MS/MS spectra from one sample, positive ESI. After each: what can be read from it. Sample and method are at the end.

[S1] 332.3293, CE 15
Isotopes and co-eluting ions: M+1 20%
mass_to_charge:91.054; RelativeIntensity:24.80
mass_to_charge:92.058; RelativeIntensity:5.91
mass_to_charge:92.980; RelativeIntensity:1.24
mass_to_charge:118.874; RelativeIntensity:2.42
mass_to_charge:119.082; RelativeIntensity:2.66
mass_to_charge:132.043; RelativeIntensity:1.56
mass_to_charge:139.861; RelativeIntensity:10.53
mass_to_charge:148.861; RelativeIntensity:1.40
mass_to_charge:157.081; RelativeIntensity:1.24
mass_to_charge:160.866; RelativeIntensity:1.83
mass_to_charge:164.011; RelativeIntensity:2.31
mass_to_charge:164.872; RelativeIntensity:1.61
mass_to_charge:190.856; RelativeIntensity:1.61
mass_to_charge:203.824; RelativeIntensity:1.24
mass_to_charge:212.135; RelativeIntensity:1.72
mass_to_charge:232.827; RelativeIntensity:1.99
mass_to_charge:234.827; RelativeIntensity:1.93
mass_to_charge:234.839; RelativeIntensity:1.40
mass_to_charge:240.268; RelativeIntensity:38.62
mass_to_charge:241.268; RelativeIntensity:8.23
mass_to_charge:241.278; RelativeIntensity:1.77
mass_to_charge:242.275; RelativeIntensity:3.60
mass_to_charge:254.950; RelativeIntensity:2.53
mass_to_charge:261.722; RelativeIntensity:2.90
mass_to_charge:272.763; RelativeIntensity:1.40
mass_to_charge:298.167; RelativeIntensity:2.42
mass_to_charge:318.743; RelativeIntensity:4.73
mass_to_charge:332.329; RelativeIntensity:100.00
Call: [M]+ of C23H42N: Benzyl-dimethyl-tetradecylammonium, CCCCCCCCCCCCCC[N+](C)(C)Cc1ccccc1, or an isomer much like it. Likely class: Benzene and substituted derivatives. A better scan would help confirm this. Confidence 0.93. Observed at 636 s.
Assigned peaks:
  332.329 precursor
  240.268 C16H34N+ (loss of C7H8)
  91.054 C7H7+
Candidates, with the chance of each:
  Benzyl-dimethyl-tetradecylammonium, CCCCCCCCCCCCCC[N+](C)(C)Cc1ccccc1 as [M]+ (39%)
  N-benzylhexadecan-1-amine, CCCCCCCCCCCCCCCCNCc1ccccc1 as [M+H]+ (4%)
  Piptamine(antibiotic), CCCCCCCCCCCCCCCN(C)Cc1ccccc1 as [M+H]+ (3%)
  none of these (54%)

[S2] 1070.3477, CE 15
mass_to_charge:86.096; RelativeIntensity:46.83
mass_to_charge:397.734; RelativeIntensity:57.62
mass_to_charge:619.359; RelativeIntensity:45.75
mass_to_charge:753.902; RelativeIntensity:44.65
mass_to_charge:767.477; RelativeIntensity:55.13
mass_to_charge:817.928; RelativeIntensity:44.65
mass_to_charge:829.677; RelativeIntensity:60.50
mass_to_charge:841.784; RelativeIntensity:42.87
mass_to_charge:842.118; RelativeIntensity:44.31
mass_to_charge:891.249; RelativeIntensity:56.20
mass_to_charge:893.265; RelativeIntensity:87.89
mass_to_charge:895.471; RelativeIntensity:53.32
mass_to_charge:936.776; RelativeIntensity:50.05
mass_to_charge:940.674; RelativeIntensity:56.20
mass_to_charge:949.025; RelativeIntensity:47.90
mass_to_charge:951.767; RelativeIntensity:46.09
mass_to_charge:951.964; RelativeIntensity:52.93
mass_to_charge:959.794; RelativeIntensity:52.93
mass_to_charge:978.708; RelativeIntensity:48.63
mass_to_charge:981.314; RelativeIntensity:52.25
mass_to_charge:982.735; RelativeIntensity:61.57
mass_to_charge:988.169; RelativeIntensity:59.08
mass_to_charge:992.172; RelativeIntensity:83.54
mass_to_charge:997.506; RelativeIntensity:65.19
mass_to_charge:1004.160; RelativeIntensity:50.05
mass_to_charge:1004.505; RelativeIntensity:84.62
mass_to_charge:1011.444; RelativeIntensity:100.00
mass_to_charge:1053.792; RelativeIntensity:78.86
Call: Tentative composition C39H68N7NaO18P3S+. Another ion of the same compound would help confirm this. Some main peaks are unassigned, so the spectrum may be mixed. The spectrum may be mixed. Observed at 633 s.

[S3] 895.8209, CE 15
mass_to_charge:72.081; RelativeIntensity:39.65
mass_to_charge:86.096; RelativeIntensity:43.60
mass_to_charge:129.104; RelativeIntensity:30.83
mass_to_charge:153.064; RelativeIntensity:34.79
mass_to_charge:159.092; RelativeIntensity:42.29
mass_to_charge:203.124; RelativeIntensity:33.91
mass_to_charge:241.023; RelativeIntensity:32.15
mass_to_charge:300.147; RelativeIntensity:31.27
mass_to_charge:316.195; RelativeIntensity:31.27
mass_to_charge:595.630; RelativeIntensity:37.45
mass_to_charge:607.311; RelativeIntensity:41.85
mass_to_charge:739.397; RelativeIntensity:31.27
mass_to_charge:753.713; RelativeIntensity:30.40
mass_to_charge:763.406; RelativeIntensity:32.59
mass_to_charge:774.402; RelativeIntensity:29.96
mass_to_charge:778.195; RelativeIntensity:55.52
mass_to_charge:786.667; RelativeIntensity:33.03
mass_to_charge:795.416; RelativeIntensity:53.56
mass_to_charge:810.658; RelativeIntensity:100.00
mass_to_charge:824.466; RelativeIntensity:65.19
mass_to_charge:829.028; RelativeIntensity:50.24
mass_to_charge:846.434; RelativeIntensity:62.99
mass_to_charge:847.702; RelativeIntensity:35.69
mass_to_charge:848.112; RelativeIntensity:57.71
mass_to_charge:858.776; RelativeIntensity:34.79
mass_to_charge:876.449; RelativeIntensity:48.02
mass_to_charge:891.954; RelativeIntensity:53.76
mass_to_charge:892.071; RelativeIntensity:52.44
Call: Small ions: 86.096 C5H12N+, 72.081 C4H10N+. The spectrum may be mixed. Observed at 638 s.

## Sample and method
MS platform: Waters SYNAPT G2-S
